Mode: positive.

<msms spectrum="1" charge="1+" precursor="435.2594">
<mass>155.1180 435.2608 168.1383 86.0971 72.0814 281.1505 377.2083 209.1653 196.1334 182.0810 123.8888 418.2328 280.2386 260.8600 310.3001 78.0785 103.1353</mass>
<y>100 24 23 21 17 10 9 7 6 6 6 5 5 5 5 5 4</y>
<ann>"C8H15N2O+" "C22H35N4O5+ precursor" "C10H18NO+" "C5H12N+" "C4H10N+" "C14H21N2O4+" "C20H29N2O5+ loss of C2H6N2" "C12H21N2O+" "C11H18NO2+" "C9H12NO3+" "" "" "C16H30N3O+" "" "" "" ""</ann>
</msms>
Ion formula probably C22H35N4O5+. Confidence 0.72. Eluted at 424 s.

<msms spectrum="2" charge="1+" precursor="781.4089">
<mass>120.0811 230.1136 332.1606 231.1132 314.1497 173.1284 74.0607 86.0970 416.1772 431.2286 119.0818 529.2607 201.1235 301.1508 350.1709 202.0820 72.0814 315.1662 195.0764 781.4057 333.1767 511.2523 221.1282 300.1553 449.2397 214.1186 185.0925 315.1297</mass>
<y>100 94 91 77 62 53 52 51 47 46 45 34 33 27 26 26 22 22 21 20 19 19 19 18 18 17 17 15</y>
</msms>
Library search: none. No confident formula. By mass alone: 120.0811 C8H10N+, 119.0818 C4H11N2O2+, 86.0970 C5H12N+, 74.0607 C3H8NO+, 72.0814 C4H10N+. Commonly read as 120.0811 (phenylalanine immonium), 86.0970 (leucine or isoleucine immonium), though other structures fit. Eluted at 431 s.

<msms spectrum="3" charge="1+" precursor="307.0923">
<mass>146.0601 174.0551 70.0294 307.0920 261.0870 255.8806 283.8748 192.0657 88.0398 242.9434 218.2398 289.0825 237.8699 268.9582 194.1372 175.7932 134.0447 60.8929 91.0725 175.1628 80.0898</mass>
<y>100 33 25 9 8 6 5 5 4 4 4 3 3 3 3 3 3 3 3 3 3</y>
<ann>"C9H8NO+" "C10H8NO2+" "C3H4NO+" "C14H15N2O6+ precursor" "C13H13N2O4+ loss of CH2O2" "" "" "C10H10NO3+" "C3H6NO2+" "" "" "" "" "" "" "" "" "" "" "" ""</ann>
</msms>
Tentatively 2-oxindole-3-acetyl-aspartic acid, O=C(O)CC(NC(=O)CC1C(=O)Nc2ccccc21)C(=O)O (C14H14N2O6, [M+H]+). Likely class: Carboxylic acids and derivatives. Confidence 0.66. Eluted at 438 s.
Possible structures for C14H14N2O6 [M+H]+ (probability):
  66% 2-oxindole-3-acetyl-aspartic acid, O=C(O)CC(NC(=O)CC1C(=O)Nc2ccccc21)C(=O)O
  34% not listed

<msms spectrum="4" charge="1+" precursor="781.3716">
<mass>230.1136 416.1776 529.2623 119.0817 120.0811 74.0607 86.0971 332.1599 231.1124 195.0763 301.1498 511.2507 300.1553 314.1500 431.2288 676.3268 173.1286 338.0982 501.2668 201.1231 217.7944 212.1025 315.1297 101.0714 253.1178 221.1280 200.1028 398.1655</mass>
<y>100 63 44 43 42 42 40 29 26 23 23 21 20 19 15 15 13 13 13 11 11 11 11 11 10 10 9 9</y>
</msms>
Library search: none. No confident formula. By mass alone: 173.1286 C8H17N2O2+, 120.0811 C8H10N+, 119.0817 C4H11N2O2+, 101.0714 C4H9N2O+, 86.0971 C5H12N+, 74.0607 C3H8NO+. Commonly read as 120.0811 (phenylalanine immonium), 86.0971 (leucine or isoleucine immonium), though other structures fit. Eluted at 429 s.

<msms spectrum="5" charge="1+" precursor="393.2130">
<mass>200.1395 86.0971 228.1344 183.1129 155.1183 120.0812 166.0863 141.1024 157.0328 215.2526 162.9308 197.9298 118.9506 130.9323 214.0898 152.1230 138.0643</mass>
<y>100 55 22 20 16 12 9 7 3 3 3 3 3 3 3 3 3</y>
<ann>"C9H18N3O2+" "C5H12N+" "C10H18N3O3+" "C9H15N2O2+" "C8H15N2O+" "C8H10N+" "C9H12NO2+" "C7H13N2O+" "" "" "" "" "" "" "" "" ""</ann>
</msms>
[M+H]+ of C19H28N4O5; a weak lead is Asn-Ile-Phe, CCC(C)C(NC(=O)C(N)CC(N)=O)C(=O)NC(Cc1ccccc1)C(=O)O or something close to it. Likely class: Polypeptides. Confidence 0.52. Eluted at 434 s.
Possible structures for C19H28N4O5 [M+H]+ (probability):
  9% Asn-Ile-Phe, CCC(C)C(NC(=O)C(N)CC(N)=O)C(=O)NC(Cc1ccccc1)C(=O)O
  8% Asn-Leu-Phe, CC(C)CC(NC(=O)C(N)CC(N)=O)C(=O)NC(Cc1ccccc1)C(=O)O
  83% not listed

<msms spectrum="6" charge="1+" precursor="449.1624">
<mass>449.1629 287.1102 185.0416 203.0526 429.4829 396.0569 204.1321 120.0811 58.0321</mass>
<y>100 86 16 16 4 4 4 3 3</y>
<ann>"C17H30NaO12+ precursor" "C11H20NaO7+" "C6H10NaO5+" "C6H12NaO6+" "" "" "" "" ""</ann>
</msms>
[M+Na]+ of C17H30O12; a weak lead is CCC(C)C(=O)OC1C(O)C(CO)OC(OC2OC(CO)C(O)C(O)C2O)C1O or something close to it. Another ion of the same compound would help confirm this. Confidence 0.52. Eluted at 429 s.

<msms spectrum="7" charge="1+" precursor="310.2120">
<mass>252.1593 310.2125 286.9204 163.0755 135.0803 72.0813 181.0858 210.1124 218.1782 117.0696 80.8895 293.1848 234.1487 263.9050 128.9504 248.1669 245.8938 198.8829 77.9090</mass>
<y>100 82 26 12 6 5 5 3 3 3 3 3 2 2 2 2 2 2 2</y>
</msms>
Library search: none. Candidate ion formulas, none certain: C16H28N3O3+ 0.94. Top candidate: [M+H]+ of C16H27N3O3. Assuming C16H28N3O3+: main product ions: 252.1593 C14H22NO3+, 181.0858 C10H13O3+, 163.0755 C10H11O2+, 135.0803 C9H11O+, 72.0813 C4H10N+. Eluted at 428 s.

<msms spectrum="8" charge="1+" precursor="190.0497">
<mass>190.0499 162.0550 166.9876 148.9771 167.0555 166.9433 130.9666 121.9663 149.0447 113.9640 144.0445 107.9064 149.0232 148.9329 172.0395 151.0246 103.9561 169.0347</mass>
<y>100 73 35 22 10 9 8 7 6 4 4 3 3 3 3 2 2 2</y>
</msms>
Ion C10H8NO3+, likely [M+H]+ of C10H7NO3; structure open. Eluted at 429 s.

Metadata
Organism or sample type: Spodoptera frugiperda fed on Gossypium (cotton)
Instrument: Q Exactive
Preparation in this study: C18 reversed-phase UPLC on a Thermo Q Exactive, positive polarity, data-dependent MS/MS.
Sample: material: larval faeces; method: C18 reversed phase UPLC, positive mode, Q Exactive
Title: Massive Cotton pos gutcontent faeces
Accession: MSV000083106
